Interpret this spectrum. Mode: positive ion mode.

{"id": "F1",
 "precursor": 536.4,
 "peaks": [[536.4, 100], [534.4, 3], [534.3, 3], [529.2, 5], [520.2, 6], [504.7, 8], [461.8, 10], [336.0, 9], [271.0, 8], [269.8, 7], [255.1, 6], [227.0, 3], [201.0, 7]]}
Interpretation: Tentative composition C29H55NNaO6+. Another ion of the same compound would help confirm this. Retention time: 494 s.

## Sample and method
Source given for the study: Homo sapiens
Instrument: maXis
Study design: Skin swabs from many body sites of two healthy volunteers were analysed by LC-MS/MS to map the molecular composition of the skin surface in 3D. Beauty products used by the subjects and blanks are also included.
Dataset: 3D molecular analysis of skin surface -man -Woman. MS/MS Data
